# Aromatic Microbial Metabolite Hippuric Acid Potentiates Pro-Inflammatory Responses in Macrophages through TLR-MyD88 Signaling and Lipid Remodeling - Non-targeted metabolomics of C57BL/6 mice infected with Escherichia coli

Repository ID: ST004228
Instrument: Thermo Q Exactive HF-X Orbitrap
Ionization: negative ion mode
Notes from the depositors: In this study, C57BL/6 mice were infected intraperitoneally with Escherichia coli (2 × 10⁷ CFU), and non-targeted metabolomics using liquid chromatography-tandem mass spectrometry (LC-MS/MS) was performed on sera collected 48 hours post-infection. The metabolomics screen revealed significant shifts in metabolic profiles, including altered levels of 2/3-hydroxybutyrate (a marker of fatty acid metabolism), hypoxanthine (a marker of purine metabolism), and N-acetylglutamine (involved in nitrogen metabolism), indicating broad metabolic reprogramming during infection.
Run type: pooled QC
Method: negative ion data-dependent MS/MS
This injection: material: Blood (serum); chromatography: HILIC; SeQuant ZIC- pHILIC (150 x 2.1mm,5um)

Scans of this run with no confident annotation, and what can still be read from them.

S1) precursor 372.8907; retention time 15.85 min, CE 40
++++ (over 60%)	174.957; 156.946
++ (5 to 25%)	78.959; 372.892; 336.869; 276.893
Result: Likely inorganic or metal-containing ion. Confidence 0.80. The spectrum may be mixed.

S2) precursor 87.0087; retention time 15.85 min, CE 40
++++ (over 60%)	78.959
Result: Tentative composition C3H3O3-. Some main peaks are unassigned, so the spectrum may be mixed. The spectrum may be mixed.

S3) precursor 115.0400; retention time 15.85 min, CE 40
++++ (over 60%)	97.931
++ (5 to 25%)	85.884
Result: Composition C5H7O3-; not identified further. A better scan would help confirm this. The spectrum may be mixed.

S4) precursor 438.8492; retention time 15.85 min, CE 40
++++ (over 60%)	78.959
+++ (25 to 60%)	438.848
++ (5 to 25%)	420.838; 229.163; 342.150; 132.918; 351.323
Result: Likely inorganic or metal-containing ion. Confidence 0.65.

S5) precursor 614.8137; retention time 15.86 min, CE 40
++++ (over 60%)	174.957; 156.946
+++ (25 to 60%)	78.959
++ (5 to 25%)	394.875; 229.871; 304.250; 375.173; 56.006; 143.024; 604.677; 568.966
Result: Likely inorganic or metal-containing ion. Confidence 0.80.

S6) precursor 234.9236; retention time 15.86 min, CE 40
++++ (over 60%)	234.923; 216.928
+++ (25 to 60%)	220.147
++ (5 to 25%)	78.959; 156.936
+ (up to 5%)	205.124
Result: Likely inorganic or metal-containing ion. Confidence 0.80. The spectrum may be mixed.

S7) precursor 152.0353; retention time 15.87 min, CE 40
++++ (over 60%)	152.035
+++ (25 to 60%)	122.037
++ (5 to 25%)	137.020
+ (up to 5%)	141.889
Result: Ion C7H6NO3-, likely [M-H]- of C7H7NO3; structure open.

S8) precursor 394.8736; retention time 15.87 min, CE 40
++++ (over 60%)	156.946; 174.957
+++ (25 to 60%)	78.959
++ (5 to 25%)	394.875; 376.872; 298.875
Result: Likely inorganic or metal-containing ion. Confidence 0.80. The spectrum may be mixed.

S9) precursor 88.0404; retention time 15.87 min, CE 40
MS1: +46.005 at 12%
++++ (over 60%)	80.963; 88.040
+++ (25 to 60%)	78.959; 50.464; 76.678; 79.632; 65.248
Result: Ion C3H6NO2-, likely [M-H]- of C3H7NO2; structure open. Some main peaks are unassigned, so the spectrum may be mixed.

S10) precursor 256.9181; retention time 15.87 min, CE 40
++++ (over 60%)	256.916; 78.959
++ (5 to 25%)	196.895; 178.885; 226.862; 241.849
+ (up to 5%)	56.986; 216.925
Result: Likely inorganic or metal-containing ion. Confidence 0.80. The spectrum may be mixed.

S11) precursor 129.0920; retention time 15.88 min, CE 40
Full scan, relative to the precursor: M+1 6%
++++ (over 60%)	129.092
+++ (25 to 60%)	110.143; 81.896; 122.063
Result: Tentative composition C7H13O2-.

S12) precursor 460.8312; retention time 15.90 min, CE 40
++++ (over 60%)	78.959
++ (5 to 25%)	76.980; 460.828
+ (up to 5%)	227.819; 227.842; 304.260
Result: Likely inorganic or metal-containing ion. Confidence 0.65.

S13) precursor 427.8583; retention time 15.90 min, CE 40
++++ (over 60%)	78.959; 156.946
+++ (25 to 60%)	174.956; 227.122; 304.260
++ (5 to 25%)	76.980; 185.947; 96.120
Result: Likely inorganic or metal-containing ion. Confidence 0.80.

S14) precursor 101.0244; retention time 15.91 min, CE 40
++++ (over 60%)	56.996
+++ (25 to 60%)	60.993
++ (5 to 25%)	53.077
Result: Composition C4H5O3-; not identified further. The spectrum may be mixed.

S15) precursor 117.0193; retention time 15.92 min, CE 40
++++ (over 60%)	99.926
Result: Tentative composition C4H5O4-. A better scan would help confirm this. The spectrum may be mixed.

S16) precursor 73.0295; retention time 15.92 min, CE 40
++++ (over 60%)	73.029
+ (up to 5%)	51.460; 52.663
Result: Tentative composition C3H5O2-. Possibly formed in the source.

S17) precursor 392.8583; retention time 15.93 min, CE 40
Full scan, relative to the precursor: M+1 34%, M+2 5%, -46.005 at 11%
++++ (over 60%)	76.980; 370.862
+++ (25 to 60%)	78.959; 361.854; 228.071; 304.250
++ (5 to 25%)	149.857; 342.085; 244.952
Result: Likely inorganic or metal-containing ion. Confidence 0.80.

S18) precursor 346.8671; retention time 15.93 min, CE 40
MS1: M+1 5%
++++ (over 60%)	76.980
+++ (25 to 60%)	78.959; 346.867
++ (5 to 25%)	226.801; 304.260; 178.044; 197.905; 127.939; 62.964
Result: Likely inorganic or metal-containing ion. Confidence 0.80.

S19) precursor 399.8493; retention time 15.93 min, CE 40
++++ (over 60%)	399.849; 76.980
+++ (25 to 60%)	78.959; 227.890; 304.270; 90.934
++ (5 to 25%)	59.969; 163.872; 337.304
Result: Likely inorganic or metal-containing ion. Confidence 0.65.
